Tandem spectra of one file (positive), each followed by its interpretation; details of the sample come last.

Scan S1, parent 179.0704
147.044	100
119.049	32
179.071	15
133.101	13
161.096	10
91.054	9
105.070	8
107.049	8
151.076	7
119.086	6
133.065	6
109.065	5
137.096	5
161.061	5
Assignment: Tentatively Methyl 4-hydroxycinnamate, COC(=O)C=Cc1ccc(O)cc1 or a related isomer (C10H10O3, [M+H]+). Confidence 0.54. RT = 1.6 min.
Peak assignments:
- 91.054 C7H7+ (loss of C3H4O3)
- 105.070 C8H9+ (loss of C2H2O3)
- 107.049 C7H7O+ (loss of C3H4O2)
- 109.065 C7H9O+ (loss of C3H2O2)
- 119.049 C8H7O+ (loss of C2H4O2)
- 133.065 C9H9O+ (loss of CH2O2)
- 147.044 C9H7O2+ (loss of CH4O)
- 151.076 C9H11O2+ (loss of CO)
- 161.061 C10H9O2+ (loss of H2O)
- 179.071 precursor
Chance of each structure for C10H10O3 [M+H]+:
- Methyl 4-hydroxycinnamate, COC(=O)C=Cc1ccc(O)cc1, p=0.39
- Coniferyl aldehyde, COc1cc(C=CC=O)ccc1O, p=0.07
- other, p=0.54

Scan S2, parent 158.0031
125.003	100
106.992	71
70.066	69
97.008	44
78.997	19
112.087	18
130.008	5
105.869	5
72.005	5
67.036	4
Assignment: No annotation. RT = 1.6 min

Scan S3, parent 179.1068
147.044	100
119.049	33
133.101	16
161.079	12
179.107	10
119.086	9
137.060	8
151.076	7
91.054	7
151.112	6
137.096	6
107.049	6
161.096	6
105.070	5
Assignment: Ion formula C11H15O2+; adduct and structure open. Much of the strong signal is not assigned to this ion. RT = 1.6 min

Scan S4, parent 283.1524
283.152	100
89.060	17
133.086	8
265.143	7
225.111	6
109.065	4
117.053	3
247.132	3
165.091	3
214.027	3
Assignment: Likely formula C13H24O5 ([M+Na]+, ion C13H24NaO5+). Confidence 0.70. RT = 1.7 min.
Peak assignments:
- 89.060 C4H9O2+
- 109.065 C7H9O+
- 133.086 C6H13O3+
- 165.091 C10H13O2+
- 225.111 C10H18NaO4+ (loss of C3H6O)
- 283.152 precursor

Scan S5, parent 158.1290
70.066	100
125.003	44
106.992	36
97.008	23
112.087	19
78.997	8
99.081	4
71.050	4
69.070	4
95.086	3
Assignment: Tentative composition C7H16N3O+. Confidence 0.57. RT = 1.8 min.
Peak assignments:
- 69.070 C5H9+ (loss of C2H7N3O)
- 70.066 C4H8N+ (loss of C3H8N2O)
- 71.050 C4H7O+ (loss of C3H9N3)
- 99.081 C6H11O+ (loss of CH5N3)
- 112.087 C5H10N3+ (loss of C2H6O)

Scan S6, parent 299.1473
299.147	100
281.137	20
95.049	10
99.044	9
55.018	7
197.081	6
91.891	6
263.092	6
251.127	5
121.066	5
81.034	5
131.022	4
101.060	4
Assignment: Tentative composition C13H24NaO6+. This scan alone may not settle the call. Confidence 0.70. RT = 1.8 min.
Peak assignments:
- 55.018 C3H3O+
- 81.034 C5H5O+
- 95.049 C6H7O+
- 99.044 C5H7O2+
- 101.060 C5H9O2+
- 121.066 C8H9O+
- 197.081 C10H13O4+
- 281.137 C13H22NaO5+ (loss of H2O)
- 299.147 precursor

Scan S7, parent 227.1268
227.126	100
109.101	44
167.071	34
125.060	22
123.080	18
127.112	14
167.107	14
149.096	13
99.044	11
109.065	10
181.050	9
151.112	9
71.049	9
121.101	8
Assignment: Small ions: 167.107 C10H15O2+, 167.071 C9H11O3+, 151.112 C10H15O+, 149.096 C10H13O+, 127.112 C8H15O+, 125.060 C7H9O2+, 121.101 C9H13+, 109.101 C8H13+, 109.065 C7H9O+, 99.044 C5H7O2+, 71.049 C4H7O+. RT = 1.8 min

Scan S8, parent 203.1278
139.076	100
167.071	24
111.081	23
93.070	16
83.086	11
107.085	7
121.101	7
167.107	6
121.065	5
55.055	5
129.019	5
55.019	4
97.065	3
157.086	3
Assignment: Tentatively Sebacic acid, O=C(O)CCCCCCCCC(=O)O or a related isomer (C10H18O4, [M+H]+). Confidence 0.52. RT = 1.8 min.
Peak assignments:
- 55.019 C3H3O+
- 55.055 C4H7+
- 83.086 C6H11+
- 93.070 C7H9+
- 107.085 C8H11+ (loss of C2H8O4)
- 111.081 C7H11O+ (loss of C3H8O3)
- 121.065 C8H9O+ (loss of C2H10O3)
- 121.101 C9H13+ (loss of CH6O4)
- 139.076 C8H11O2+ (loss of C2H8O2)
- 167.107 C10H15O2+ (loss of 2 H2O)
Chance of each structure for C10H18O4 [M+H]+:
- Sebacic acid, O=C(O)CCCCCCCCC(=O)O, p=0.43
- other, p=0.57

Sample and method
Source: Homo sapiens
Instrument: Q Exactive
Material: skin swab
Dataset: Pharm vs Control Skin study
